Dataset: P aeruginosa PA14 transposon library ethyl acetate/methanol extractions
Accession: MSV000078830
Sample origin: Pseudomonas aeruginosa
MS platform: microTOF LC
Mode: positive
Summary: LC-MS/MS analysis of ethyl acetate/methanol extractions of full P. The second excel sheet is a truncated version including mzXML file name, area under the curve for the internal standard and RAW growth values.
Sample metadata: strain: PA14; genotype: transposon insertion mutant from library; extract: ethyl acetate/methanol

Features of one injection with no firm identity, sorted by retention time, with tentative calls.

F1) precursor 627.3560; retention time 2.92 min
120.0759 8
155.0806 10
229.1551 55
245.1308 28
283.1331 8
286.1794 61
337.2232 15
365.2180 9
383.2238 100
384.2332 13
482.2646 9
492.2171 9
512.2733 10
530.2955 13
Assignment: Best ion formula, uncertain: C32H47N6O7+. A better scan would help confirm this. Estimated probability 0.68.
Chance of each structure for C32H46N6O7 [M+H]+: 0.24 Isoleucine, L-prolyl-phenylalanyl-prolylglycyl-prolyl-, CCC(C)C(NC(=O)C1CCCN1C(=O)CNC(=O)C1CCCN1C(=O)C(Cc1ccccc1)NC(=O)C1CCCN1)C(=O)O; 0.76 other
Peak formulas, by exact mass: 530.2955 = C27H40N5O6+ loss of C5H7NO; 512.2733 = C28H38N3O6+; 384.2332 = C27H30NO+; 229.1551 = C11H21N2O3+; 155.0806 = C7H11N2O2+; 120.0759 = C3H10N3O2+

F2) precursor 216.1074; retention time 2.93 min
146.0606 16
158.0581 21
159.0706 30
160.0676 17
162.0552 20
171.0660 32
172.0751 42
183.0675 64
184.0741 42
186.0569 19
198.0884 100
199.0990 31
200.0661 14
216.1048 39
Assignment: Reads as calcium adduct ion (CaC12H18N+). A better scan would help confirm this. Estimated probability 0.57.

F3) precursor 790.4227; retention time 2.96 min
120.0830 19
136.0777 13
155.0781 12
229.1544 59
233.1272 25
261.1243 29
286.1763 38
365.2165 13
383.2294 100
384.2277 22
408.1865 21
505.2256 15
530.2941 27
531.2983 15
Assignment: Tentatively CCC(C)C(NC(=O)C1CCCN1C(=O)CNC(=O)C1CCCN1C(=O)C(Cc1ccccc1)NC(=O)C1CCCN1C(=O)C(N)Cc1ccc(O)cc1)C(=O)O or a related isomer (C41H55N7O9, [M+H]+). Estimated probability 0.66.
Chance of each structure for C41H55N7O9 [M+H]+: 0.66 CCC(C)C(NC(=O)C1CCCN1C(=O)CNC(=O)C1CCCN1C(=O)C(Cc1ccccc1)NC(=O)C1CCCN1C(=O)C(N)Cc1ccc(O)cc1)C(=O)O; 0.34 other
Peak formulas, by exact mass: 233.1272 = C13H17N2O2+; 229.1544 = C11H21N2O3+

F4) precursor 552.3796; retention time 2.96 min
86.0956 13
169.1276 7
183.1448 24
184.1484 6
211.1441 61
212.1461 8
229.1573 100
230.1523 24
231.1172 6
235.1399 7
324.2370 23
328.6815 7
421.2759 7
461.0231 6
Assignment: Best ion formula, uncertain: C28H50N5O6+. Estimated probability 0.58.
Chance of each structure for C28H49N5O6 [M+H]+: 0.13 CCC(C)C(N)C(=O)N1CCCC1C(=O)NC(C(=O)N1CCCC1C(=O)NC(C(=O)O)C(C)CC)C(C)CC (in silico); 0.87 other
Peak formulas, by exact mass: 421.2759 = C22H37N4O4+; 235.1399 = C8H19N4O4+; 231.1172 = C18H15+; 211.1441 = C11H19N2O2+; 86.0956 = C5H12N+

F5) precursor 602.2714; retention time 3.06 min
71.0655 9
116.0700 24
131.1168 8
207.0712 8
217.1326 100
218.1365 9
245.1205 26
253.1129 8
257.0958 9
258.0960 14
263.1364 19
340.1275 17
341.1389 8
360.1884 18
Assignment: Best ion formula, uncertain: C29H40N5O7S+. A better scan would help confirm this. Estimated probability 0.69.
Chance of each structure for C29H39N5O7S [M+H]+: 0.14 CSCCC(NC(=O)C1CCC(=O)N1)C(=O)N1CCCC1C(=O)NC(Cc1ccccc1)C(=O)N1CCCC1C(=O)O (in silico); 0.86 other
Peak formulas, by exact mass: 245.1205 = C12H21O3S+; 217.1326 = C13H17N2O+; 131.1168 = C6H15N2O+; 116.0700 = C5H10NO2+

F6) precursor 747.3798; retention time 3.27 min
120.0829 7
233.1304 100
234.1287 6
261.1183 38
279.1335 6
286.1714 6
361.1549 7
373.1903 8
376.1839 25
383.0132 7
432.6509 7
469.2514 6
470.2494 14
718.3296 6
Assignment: Best ion formula, uncertain: C39H51N6O9+. A better scan would help confirm this. Estimated probability 0.66.
Peak formulas, by exact mass: 286.1714 = C8H24N5O6+; 234.1287 = C17H16N+

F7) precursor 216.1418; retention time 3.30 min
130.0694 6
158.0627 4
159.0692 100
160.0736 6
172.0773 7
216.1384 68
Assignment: Tentatively Pseudane V, CCCCCc1cc(=O)c2ccccc2[nH]1 (C14H17NO, [M+H]+). Likely class: Quinolines and derivatives. Estimated probability 0.54.
Chance of each structure for C14H17NO [M+H]+: 0.54 Pseudane V, CCCCCc1cc(=O)c2ccccc2[nH]1; 0.10 2-isopentylquinoline-4-one, CC(C)CCc1cc(=O)c2ccccc2[nH]1; 0.36 other
Peak formulas, by exact mass: 216.1384 = C14H18NO+ (precursor); 172.0773 = C11H10NO+ loss of C3H8

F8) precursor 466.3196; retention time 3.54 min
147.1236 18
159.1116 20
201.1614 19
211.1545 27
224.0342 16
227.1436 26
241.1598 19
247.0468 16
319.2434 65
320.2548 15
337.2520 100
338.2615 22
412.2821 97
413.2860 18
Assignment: [M+H]+ of C26H43NO6; probably glycocholic acid, CC(CCC(=O)NCC(=O)O)C1CCC2C3C(O)CC4CC(O)CCC4(C)C3CC(O)C12C or a near isomer. Likely class: Steroids and steroid derivatives. Estimated probability 0.74.
Peak formulas, by exact mass: 412.2821 = C26H38NO3+ loss of 3 H2O; 337.2520 = C24H33O+; 319.2434 = C24H31+; 241.1598 = C17H21O+; 227.1436 = C16H19O+; 201.1614 = C15H21+

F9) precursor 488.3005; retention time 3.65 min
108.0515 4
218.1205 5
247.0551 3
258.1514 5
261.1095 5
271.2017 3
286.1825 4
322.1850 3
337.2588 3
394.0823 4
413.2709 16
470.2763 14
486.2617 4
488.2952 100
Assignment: Best ion formula, uncertain: C26H43NNaO6+. A better scan would help confirm this.

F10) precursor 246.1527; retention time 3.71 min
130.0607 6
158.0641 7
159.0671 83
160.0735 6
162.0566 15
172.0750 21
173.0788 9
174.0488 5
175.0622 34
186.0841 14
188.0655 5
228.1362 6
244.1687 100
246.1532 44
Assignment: Reads as calcium adduct ion (CaC14H24N+). Estimated probability 0.59.

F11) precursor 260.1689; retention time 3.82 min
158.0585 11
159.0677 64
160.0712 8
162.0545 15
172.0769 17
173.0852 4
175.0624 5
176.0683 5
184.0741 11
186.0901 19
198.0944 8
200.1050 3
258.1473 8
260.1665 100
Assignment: Reads as calcium adduct ion (CaC15H26N+). Estimated probability 0.70.

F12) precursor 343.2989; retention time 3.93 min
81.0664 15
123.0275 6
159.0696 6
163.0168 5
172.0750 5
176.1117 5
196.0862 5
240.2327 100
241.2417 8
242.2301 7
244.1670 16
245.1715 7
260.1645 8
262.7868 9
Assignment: Best ion formula, uncertain: C19H39N2O3+. A better scan would help confirm this. Estimated probability 0.76.
Peak formulas, by exact mass: 240.2327 = C15H30NO+

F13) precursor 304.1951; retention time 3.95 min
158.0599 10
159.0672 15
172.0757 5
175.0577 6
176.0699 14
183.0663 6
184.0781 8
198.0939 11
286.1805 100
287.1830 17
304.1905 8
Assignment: Best ion formula, uncertain: C18H26NO3+. Estimated probability 0.61.
Peak formulas, by exact mass: 304.1905 = C18H26NO3+ (precursor); 286.1805 = C18H24NO2+ loss of H2O; 176.0699 = C10H10NO2+; 172.0757 = C11H10NO+; 158.0599 = C10H8NO+

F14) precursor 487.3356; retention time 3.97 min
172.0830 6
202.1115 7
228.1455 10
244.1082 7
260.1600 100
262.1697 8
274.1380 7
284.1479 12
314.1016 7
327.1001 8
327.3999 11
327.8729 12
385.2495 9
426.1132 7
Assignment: Best ion formula, uncertain: C32H43N2O2+. A better scan would help confirm this. Much of the strong signal is not assigned to this ion.

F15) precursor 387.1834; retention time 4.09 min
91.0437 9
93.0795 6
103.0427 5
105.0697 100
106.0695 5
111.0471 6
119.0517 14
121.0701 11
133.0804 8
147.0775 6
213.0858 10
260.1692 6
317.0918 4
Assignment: Tentatively Cc1ccc(C2OC3COC(c4ccc(C)cc4)OC3C(C(O)CO)O2)cc1 (C22H26O6, [M+H]+). A better scan would help confirm this. Estimated probability 0.59.
Chance of each structure for C22H26O6 [M+H]+: 0.59 Cc1ccc(C2OC3COC(c4ccc(C)cc4)OC3C(C(O)CO)O2)cc1; 0.41 other
Peak formulas, by exact mass: 105.0697 = C8H9+

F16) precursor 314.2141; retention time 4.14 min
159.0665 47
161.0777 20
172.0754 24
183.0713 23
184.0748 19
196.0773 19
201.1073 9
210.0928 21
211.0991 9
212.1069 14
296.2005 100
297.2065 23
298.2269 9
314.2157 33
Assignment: Likely formula C20H27NO2 ([M+H]+, ion C20H28NO2+). Likely class: Quinolines and derivatives. Estimated probability 0.83.
Peak formulas, by exact mass: 296.2005 = C20H26NO+ loss of H2O; 212.1069 = C14H14NO+; 184.0748 = C12H10NO+; 172.0754 = C11H10NO+

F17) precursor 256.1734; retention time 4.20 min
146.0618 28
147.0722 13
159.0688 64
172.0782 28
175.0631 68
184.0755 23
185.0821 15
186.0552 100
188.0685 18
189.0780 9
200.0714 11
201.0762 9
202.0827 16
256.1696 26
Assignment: Reads as calcium adduct ion (CaC13H28O2+). Estimated probability 0.89.

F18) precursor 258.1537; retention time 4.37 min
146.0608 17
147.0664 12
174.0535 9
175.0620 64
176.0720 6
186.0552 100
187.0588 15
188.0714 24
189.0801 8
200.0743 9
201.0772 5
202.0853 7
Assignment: Reads as calcium adduct ion (CaC13H25NNa+). Estimated probability 0.64.

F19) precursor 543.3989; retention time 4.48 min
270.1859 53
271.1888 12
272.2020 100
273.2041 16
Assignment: Best ion formula, uncertain: C36H51N2O2+. Estimated probability 0.77.
Peak formulas, by exact mass: 272.2020 = C18H26NO+; 270.1859 = C18H24NO+

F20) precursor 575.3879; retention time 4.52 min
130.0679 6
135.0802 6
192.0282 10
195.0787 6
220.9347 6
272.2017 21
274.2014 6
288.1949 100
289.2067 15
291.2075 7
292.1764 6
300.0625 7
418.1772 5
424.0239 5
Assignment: Best ion formula, uncertain: C36H51N2O4+. Another ion of the same compound would help confirm this. Estimated probability 0.63.
Peak formulas, by exact mass: 300.0625 = C19H10NO3+; 288.1949 = C18H26NO2+; 274.2014 = C14H28NO4+; 272.2017 = C18H26NO+; 192.0282 = C9H6NO4+; 135.0802 = C9H11O+

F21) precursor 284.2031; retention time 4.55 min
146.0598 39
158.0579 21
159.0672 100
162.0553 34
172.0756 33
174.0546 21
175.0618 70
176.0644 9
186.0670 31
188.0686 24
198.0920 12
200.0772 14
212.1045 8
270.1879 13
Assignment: Reads as calcium adduct ion (CaC13H30N3O+). Estimated probability 0.68.

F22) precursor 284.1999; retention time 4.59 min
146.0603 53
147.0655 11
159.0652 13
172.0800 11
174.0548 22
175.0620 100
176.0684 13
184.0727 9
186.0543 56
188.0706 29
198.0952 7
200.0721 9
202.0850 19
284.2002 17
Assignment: Reads as calcium adduct ion (CaC13H30N3O+). Estimated probability 0.91.

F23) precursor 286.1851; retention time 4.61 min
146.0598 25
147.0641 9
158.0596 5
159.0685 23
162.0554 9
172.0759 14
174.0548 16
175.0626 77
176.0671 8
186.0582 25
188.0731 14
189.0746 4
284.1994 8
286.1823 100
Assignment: Reads as calcium adduct ion (CaC15H29NNa+). Estimated probability 0.79.

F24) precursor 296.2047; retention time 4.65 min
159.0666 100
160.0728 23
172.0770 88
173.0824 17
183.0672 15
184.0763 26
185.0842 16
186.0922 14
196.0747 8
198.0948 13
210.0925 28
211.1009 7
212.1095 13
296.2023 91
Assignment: Best ion formula, uncertain: C20H26NO+. Estimated probability 0.79.
Peak formulas, by exact mass: 212.1095 = C14H14NO+ loss of C6H12; 210.0925 = C14H12NO+ loss of C6H14; 196.0747 = C13H10NO+; 186.0922 = C12H12NO+; 184.0763 = C12H10NO+; 172.0770 = C11H10NO+

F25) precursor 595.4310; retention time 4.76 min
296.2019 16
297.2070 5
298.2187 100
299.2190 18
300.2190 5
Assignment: Best ion formula, uncertain: C40H55N2O2+. Likely class: Quinolines and derivatives. Estimated probability 0.81.
Peak formulas, by exact mass: 298.2187 = C20H28NO+; 296.2019 = C20H26NO+

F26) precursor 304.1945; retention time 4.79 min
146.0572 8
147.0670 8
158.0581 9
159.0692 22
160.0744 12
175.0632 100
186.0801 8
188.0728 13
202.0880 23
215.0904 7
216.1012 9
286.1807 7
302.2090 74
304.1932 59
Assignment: Best ion formula, uncertain: C18H26NO3+. A better scan would help confirm this. Estimated probability 0.83.
Peak formulas, by exact mass: 304.1932 = C18H26NO3+ (precursor); 286.1807 = C18H24NO2+ loss of H2O; 216.1012 = C13H14NO2+ loss of C5H12O; 202.0880 = C12H12NO2+; 160.0744 = C10H10NO+; 158.0581 = C10H8NO+

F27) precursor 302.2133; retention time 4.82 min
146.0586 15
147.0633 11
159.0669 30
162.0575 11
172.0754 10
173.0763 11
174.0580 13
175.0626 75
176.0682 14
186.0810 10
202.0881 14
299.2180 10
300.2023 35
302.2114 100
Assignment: Best ion formula, uncertain: C19H28NO2+. Estimated probability 0.71.
Peak formulas, by exact mass: 302.2114 = C19H28NO2+ (precursor); 202.0881 = C12H12NO2+; 172.0754 = C11H10NO+; 146.0586 = C9H8NO+

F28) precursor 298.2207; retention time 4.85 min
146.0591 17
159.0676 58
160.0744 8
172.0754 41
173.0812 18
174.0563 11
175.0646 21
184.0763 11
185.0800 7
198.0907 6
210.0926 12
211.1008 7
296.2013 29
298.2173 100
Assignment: Best ion formula, uncertain: C20H28NO+. A better scan would help confirm this. Estimated probability 0.67.
Peak formulas, by exact mass: 298.2173 = C20H28NO+ (precursor); 198.0907 = C13H12NO+; 184.0763 = C12H10NO+; 172.0754 = C11H10NO+; 160.0744 = C10H10NO+; 146.0591 = C9H8NO+

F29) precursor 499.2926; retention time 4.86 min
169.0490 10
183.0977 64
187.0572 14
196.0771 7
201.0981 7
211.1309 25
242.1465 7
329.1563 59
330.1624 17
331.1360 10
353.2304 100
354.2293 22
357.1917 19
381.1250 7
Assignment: Tentatively CCCCCCCC(CC(=O)O)OC(=O)CC(CCCCC)OC1OC(C)C(O)C(O)C1O or a related isomer (C24H44O9, [M+Na]+). Likely class: Fatty Acyls. Estimated probability 0.52.
Chance of each structure for C24H44O9 [M+Na]+: 0.14 CCCCCCCC(CC(=O)O)OC(=O)CC(CCCCC)OC1OC(C)C(O)C(O)C1O; 0.05 CCCCCCCC(CC(=O)OC(CCCCC)CC(=O)O)OC1OC(C)C(O)C(O)C1O (in silico); 0.81 other
Peak formulas, by exact mass: 353.2304 = C18H34NaO5+; 187.0572 = C6H12NaO5+; 183.0977 = C8H16NaO3+
